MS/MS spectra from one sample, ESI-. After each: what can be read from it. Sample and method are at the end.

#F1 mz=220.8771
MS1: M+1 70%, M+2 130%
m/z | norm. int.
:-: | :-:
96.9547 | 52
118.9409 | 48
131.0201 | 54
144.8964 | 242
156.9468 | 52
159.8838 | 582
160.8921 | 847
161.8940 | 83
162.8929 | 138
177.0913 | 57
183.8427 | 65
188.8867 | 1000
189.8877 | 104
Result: Likely inorganic or metal-containing ion. (p = 0.80). Observed at 17.3 min. Energy setting: 21.5.

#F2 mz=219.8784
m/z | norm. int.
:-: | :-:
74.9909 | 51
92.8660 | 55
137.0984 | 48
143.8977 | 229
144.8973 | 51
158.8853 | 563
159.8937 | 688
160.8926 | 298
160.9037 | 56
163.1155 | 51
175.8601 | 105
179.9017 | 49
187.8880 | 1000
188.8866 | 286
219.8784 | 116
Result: Likely inorganic or metal-containing ion. (p = 0.80). Observed at 17.3 min. Energy setting: 21.5.

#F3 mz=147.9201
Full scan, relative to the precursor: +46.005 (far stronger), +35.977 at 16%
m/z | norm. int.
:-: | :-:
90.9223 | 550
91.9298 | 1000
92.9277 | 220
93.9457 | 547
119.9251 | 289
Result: Likely inorganic or metal-containing ion. (p = 0.80). Observed at 17.3 min. Energy setting: 21.5.

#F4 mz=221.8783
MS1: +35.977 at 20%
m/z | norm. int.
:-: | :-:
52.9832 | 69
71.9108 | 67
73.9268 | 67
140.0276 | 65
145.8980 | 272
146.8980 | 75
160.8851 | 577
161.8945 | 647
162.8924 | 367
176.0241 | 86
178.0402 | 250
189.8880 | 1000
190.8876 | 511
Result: Likely inorganic or metal-containing ion. (p = 0.80). Observed at 17.3 min. Energy setting: 21.5.

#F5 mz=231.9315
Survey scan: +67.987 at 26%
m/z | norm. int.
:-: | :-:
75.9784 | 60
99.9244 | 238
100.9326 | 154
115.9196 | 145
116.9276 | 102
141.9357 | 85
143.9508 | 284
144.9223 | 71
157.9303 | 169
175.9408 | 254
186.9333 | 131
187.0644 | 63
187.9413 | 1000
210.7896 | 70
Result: Likely inorganic or metal-containing ion. (p = 0.80). Observed at 17.4 min. Energy setting: 21.5.

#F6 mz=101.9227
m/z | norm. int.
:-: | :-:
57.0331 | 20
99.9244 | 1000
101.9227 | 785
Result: Likely inorganic or metal-containing ion. This scan alone may not settle the call. (p = 0.78) The spectrum may be mixed. Observed at 17.4 min. Energy setting: 21.5.

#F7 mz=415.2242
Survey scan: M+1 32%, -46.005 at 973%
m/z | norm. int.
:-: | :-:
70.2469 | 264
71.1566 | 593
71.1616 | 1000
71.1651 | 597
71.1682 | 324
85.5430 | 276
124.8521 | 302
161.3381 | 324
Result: Tentative composition C23H31N2O5-. This scan alone may not settle the call. Much of the strong signal is not assigned to this ion. Observed at 17.4 min. Energy setting: 21.5.

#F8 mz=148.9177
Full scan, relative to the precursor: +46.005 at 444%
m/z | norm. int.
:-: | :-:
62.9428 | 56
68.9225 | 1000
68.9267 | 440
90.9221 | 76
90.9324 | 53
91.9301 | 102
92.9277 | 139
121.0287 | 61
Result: Likely inorganic or metal-containing ion. (p = 0.80). Observed at 17.4 min. Energy setting: 21.5.

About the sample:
Sample origin: Solanum lycopersicum
Mass spectrometer: Thermo Q Exactive Plus Orbitrap
Preparation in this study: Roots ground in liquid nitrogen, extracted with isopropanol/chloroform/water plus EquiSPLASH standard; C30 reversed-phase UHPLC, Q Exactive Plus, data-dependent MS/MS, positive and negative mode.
Material: roots
Extract: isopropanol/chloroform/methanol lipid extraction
Method: C30 reversed phase, negative mode
Treatment: hypoxia (48 h waterlogging)
Strain: Moneymaker
Dataset: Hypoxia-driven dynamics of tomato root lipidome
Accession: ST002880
